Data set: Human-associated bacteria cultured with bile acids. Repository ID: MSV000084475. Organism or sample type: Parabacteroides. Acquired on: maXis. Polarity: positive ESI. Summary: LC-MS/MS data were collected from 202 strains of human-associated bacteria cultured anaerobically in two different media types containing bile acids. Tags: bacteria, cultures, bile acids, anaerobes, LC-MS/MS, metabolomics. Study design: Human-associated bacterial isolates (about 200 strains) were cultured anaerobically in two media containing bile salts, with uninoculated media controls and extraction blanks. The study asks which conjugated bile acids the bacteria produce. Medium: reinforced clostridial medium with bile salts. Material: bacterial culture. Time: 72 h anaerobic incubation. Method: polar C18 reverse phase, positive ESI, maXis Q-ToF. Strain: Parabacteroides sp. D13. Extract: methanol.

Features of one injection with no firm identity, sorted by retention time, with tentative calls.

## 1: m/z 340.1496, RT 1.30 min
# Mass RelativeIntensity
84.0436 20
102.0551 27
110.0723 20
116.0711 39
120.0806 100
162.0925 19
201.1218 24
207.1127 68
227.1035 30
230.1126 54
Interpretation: [M+H]+ of C15H21N3O6; a weak lead is Phe-Ser-Ser, NC(Cc1ccccc1)C(=O)NC(CO)C(=O)NC(CO)C(=O)O or something close to it. (p = 0.50).
Annotated peaks: m/z 230.1126 C9H16N3O4+ | m/z 227.1035 C10H15N2O4+ | m/z 207.1127 C11H15N2O2+ | m/z 116.0711 C5H10NO2+ | m/z 102.0551 C4H8NO2+ | m/z 84.0436 C4H6NO+
Possible structures for C15H21N3O6 [M+H]+ (probability): Ser-Phe-Ser, NC(CO)C(=O)NC(Cc1ccccc1)C(=O)NC(CO)C(=O)O, p=0.21 | Phe-Ser-Ser, NC(Cc1ccccc1)C(=O)NC(CO)C(=O)NC(CO)C(=O)O, p=0.03 | something else, p=0.76

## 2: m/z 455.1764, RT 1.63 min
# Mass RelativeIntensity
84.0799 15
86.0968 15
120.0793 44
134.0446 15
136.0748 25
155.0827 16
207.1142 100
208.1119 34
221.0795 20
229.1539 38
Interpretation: Small ions: 86.0968 C5H12N+, 84.0799 C5H10N+.

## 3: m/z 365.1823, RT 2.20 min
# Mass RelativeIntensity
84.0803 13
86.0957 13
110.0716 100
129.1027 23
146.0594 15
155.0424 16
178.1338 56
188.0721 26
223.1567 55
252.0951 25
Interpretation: Small ions: 129.1027 C6H13N2O+, 86.0957 C5H12N+, 84.0803 C5H10N+.

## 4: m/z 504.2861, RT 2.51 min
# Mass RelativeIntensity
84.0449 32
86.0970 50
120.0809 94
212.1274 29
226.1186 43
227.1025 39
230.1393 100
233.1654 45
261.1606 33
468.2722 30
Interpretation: Small ions: 86.0970 C5H12N+, 84.0449 C4H6NO+.

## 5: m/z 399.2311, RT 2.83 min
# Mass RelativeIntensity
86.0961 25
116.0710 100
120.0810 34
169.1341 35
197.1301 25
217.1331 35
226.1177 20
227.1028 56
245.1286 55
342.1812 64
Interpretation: Small ions: 169.1341 C9H17N2O+, 116.0710 C5H10NO2+, 86.0961 C5H12N+.

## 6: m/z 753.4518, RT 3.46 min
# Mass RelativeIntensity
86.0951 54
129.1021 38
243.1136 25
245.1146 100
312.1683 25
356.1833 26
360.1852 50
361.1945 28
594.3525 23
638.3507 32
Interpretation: Unknown.

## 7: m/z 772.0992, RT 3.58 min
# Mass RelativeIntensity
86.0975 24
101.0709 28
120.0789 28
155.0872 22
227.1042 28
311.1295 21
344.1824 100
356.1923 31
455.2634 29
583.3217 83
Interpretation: Small ions: 101.0709 C4H9N2O+.
